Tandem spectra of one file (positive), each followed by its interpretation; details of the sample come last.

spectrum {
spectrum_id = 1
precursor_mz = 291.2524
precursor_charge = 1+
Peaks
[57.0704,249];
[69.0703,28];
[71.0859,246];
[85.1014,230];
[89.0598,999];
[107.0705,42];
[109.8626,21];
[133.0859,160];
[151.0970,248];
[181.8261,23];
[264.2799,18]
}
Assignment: [M+H]+ of C16H34O4; a weak lead is 2-[2-(2-decoxyethoxy)ethoxy]ethanol, CCCCCCCCCCOCCOCCOCCO or something close to it. Class: Organooxygen compounds. RT = 378 s.
Candidates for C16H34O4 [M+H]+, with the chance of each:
2-[2-(2-decoxyethoxy)ethoxy]ethanol, CCCCCCCCCCOCCOCCOCCO (0.54)
2-[2-(2-decan-2-yloxyethoxy)ethoxy]ethanol, CCCCCCCCC(C)OCCOCCOCCO (0.04)
other (0.42)

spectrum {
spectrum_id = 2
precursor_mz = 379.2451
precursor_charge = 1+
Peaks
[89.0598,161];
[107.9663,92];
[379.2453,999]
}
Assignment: Tentative composition C20H36NaO5+. Another ion of the same compound would help confirm this. RT = 380 s

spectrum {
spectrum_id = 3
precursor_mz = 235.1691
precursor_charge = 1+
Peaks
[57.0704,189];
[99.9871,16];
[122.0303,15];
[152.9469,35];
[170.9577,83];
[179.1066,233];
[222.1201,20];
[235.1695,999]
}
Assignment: Tentatively 3,5-Ditert-butyl-4-hydroxybenzaldehyde, CC(C)(C)c1cc(C=O)cc(C(C)(C)C)c1O (C15H22O2, [M+H]+). RT = 376 s.
Candidates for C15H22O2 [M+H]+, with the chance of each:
3,5-Ditert-butyl-4-hydroxybenzaldehyde, CC(C)(C)c1cc(C=O)cc(C(C)(C)C)c1O (0.69)
3,5-Di-tert-butylsalicylaldehyde, CC(C)(C)c1cc(C=O)c(O)c(C(C)(C)C)c1 (0.19)
3,5-Di-tert-butylbenzoic acid, CC(C)(C)c1cc(C(=O)O)cc(C(C)(C)C)c1 (0.03)
other (0.09)

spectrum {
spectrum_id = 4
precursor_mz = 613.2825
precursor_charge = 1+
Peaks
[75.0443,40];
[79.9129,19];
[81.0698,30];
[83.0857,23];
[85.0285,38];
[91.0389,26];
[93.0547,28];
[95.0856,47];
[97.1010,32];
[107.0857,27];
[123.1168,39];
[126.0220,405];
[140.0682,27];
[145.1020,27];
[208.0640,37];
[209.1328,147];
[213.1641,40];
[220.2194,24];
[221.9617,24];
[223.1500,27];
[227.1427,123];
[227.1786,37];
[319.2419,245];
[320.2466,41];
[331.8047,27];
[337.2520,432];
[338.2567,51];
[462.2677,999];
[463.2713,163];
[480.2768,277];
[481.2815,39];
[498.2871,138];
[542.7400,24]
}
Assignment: Composition C26H49N2O10S2+; not identified further. Class: Steroids and steroid derivatives. RT = 377 s

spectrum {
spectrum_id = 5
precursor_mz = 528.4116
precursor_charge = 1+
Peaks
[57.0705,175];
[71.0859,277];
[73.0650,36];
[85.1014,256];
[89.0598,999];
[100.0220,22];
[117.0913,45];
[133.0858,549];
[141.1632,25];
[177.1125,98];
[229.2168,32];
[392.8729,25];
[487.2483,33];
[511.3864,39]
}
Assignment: Likely CCCCCCCCCCOCCOCCOCCOCCOCCOCCOCCOCCO or a close isomer (C26H54O9, [M+NH4]+). RT = 379 s.
Candidates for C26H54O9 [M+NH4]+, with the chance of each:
CCCCCCCCCCOCCOCCOCCOCCOCCOCCOCCOCCO (0.71)
other (0.29)

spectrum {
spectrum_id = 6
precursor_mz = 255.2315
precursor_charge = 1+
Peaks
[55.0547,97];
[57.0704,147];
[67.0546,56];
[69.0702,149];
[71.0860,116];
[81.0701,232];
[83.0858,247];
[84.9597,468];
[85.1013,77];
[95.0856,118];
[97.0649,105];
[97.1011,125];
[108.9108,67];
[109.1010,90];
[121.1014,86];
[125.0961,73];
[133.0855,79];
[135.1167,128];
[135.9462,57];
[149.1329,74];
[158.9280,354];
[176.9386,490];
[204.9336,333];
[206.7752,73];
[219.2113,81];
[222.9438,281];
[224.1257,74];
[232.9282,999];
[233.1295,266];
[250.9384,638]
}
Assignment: Composition C16H31O2+; not identified further. Much of the strong signal is not assigned to this ion. RT = 373 s

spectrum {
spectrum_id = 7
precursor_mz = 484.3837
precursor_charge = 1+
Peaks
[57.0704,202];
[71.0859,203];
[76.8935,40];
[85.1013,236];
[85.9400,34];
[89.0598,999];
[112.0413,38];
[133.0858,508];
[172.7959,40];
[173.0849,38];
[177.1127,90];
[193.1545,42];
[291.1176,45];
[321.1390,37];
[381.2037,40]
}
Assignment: [M+NH4]+ of C24H50O8; a weak lead is CCCCCCCCCCOCCOCCOCCOCCOCCOCCOCCO or something close to it. RT = 380 s.
Candidates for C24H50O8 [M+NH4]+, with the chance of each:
CCCCCCCCCCOCCOCCOCCOCCOCCOCCOCCO (0.64)
other (0.36)

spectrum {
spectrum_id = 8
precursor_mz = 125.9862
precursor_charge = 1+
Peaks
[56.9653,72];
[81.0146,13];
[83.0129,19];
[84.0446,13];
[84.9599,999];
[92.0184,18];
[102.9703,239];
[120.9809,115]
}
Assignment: Probably not a sample metabolite as such: calcium adduct ion, CaC3H4NO2+. RT = 375 s

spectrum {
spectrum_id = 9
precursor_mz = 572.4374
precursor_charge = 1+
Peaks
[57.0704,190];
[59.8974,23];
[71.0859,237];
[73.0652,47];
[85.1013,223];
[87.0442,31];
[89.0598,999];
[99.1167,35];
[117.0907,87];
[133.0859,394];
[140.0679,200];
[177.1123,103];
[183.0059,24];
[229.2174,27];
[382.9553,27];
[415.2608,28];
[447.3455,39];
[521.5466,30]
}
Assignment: [M+NH4]+ of C28H58O10; a weak lead is CCCCCCCCCCOCCOCCOCCOCCOCCOCCOCCOCCOCCO or something close to it. RT = 378 s.
Candidates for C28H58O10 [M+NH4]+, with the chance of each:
CCCCCCCCCCOCCOCCOCCOCCOCCOCCOCCOCCOCCO (0.52)
CC(C)CCCCCCCOCCOCCOCCOCCOCCOCCOCCOCCOCCO (0.04)
other (0.44)

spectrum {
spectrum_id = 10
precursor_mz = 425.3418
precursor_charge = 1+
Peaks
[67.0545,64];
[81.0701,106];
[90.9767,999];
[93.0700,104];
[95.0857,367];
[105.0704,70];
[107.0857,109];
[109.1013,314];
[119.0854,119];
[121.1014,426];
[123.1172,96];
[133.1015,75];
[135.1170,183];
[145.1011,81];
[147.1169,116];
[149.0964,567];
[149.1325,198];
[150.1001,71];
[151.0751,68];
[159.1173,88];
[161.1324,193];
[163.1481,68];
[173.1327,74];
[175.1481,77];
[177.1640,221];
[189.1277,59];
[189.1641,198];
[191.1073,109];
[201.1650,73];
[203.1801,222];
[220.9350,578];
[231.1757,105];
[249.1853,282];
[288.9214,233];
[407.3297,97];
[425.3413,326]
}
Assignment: Tentative composition C29H45O2+. RT = 377 s

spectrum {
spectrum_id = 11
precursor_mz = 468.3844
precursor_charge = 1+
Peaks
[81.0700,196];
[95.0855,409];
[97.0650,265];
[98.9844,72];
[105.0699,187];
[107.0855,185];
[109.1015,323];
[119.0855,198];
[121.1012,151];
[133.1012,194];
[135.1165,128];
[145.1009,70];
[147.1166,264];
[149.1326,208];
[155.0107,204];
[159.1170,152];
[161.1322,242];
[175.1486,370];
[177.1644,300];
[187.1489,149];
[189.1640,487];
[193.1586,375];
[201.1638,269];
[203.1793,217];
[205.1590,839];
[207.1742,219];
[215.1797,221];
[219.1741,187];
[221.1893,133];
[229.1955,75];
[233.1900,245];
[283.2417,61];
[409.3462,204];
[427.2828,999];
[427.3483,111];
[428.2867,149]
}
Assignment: Tentative composition C31H50NO2+. Another ion of the same compound would help confirm this. RT = 381 s

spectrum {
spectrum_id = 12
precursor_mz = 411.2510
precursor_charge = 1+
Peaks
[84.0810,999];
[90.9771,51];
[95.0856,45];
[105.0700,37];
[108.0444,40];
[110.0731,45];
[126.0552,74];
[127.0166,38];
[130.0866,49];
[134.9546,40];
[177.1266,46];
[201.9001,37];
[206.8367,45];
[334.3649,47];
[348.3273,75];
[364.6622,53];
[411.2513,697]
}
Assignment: By mass alone: 126.0552 C6H8NO2+, 84.0810 C5H10N+. Commonly read as 84.0810 (lysine or pipecolate immonium), though other structures fit. RT = 376 s

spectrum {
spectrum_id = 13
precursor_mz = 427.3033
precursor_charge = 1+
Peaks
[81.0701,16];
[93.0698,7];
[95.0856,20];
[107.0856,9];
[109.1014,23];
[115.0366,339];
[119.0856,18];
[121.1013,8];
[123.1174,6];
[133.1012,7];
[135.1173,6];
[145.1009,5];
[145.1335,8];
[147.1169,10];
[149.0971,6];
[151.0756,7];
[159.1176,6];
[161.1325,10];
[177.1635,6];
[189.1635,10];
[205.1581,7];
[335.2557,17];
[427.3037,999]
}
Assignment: Composition C22H44NaO6+; not identified further. A better scan would help confirm this. RT = 378 s

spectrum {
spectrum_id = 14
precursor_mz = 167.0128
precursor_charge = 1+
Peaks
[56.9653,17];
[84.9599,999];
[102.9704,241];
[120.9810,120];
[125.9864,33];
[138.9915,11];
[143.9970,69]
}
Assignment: Likely inorganic or metal-containing ion. RT = 376 s

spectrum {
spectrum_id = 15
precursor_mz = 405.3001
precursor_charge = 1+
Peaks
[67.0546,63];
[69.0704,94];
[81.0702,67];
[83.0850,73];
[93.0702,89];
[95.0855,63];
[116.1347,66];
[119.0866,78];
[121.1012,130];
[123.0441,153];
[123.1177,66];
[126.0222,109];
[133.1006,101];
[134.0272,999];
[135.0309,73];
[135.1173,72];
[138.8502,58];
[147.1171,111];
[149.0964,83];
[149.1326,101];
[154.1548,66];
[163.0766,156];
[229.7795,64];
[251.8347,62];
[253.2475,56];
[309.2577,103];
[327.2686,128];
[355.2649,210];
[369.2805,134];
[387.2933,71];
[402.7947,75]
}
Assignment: C25H41O4+; most likely C25H40O4 as [M+H]+. No structure assigned. Class: Steroids and steroid derivatives. RT = 374 s.
Candidates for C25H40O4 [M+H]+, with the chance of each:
COC(=O)CCC(C)C1CCC2C3CCC4CCCCC4(C)C3C(O)C(=O)C12C (0.08)
COC1CCC2(C)C(CCC3C2CC(=O)C2(C)C(C(C)CCC(=O)O)CCC32)C1 (0.05)
methyl (3alpha)-3-hydroxy-12-oxocholan-24-oate, COC(=O)CCC(C)C1CCC2C3CCC4CC(O)CCC4(C)C3CC(=O)C12C (0.03)
other (0.84)

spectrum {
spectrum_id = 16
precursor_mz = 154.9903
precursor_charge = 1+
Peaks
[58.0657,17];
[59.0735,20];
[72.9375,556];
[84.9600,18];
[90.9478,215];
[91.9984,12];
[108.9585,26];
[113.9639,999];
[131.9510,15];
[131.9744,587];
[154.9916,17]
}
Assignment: Likely inorganic or metal-containing ion. RT = 378 s
